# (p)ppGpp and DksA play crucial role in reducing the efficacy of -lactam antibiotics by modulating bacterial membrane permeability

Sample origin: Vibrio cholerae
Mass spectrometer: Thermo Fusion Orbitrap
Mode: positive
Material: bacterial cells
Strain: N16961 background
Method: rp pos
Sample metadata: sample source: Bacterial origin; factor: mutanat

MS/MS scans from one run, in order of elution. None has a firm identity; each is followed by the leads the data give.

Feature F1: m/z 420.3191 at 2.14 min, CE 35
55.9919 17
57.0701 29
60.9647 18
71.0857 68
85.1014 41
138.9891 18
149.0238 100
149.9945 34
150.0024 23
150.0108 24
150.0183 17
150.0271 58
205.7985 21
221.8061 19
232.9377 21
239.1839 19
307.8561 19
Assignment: The ion is C26H43O4+. The selected precursor is its M+1 isotope peak.

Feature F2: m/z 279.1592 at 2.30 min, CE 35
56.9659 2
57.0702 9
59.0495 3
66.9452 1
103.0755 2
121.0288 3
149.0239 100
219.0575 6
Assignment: [M+H]+ of C16H22O4; probably Dibutyl phthalate, CCCCOC(=O)c1ccccc1C(=O)OCCCC or a near isomer. Class: Benzene and substituted derivatives. Confidence 0.82.
Fragment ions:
- m/z 149.0239 C8H5O3+
- m/z 57.0702 C4H9+
Structure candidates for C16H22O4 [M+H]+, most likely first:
- 0.82 Dibutyl phthalate, CCCCOC(=O)c1ccccc1C(=O)OCCCC
- 0.06 Diisobutyl phthalate, CC(C)COC(=O)c1ccccc1C(=O)OCC(C)C
- 0.12 none of these

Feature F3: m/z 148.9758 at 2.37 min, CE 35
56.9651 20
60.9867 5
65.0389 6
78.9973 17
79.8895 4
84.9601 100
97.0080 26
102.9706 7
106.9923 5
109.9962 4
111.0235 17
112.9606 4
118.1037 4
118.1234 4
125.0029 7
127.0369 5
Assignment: Precursor loses CH2O2 + H2O to 84.9601. The spectrum may be mixed.

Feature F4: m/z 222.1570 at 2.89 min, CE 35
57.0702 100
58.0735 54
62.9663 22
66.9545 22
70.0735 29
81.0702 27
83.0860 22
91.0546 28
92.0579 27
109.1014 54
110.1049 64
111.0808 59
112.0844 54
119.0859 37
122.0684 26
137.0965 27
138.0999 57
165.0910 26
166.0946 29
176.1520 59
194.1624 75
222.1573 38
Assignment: The ion is C14H21O2+. The selected precursor is its M+1 isotope peak.

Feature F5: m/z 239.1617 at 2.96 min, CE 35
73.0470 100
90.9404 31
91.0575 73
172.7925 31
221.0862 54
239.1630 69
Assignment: Likely siloxane background ion. Confidence 0.95. The spectrum may be mixed.

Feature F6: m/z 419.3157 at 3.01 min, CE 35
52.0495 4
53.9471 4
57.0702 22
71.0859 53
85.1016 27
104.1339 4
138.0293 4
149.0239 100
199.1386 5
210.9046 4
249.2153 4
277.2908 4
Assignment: Ranked ion formulas (unconfirmed): C26H43O4+ (67% of fragment height). If right, neutral C26H42O4, [M+H]+. If C26H43O4+: main product ions: 277.2908 C20H37+, 149.0239 C8H5O3+, 85.1016 C6H13+, 71.0859 C5H11+, 57.0702 C4H9+.

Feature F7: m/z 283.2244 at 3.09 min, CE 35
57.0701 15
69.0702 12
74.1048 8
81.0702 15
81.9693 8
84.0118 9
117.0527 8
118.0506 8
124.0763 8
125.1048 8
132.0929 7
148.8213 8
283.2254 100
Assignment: The ion is C15H32NaO3+. Another ion of the same compound would help confirm this.

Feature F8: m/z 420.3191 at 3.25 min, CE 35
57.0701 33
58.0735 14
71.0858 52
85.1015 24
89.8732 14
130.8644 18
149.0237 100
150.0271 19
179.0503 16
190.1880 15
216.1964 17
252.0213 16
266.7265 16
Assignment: [M+H]+ of C26H42O4; a weak lead is Diisononyl phthalate, CC(C)CCCCCCOC(=O)c1ccccc1C(=O)OCCCCCCC(C)C or something close to it. Class: Benzene and substituted derivatives. The selected precursor is its M+1 isotope peak. Confidence 0.54.
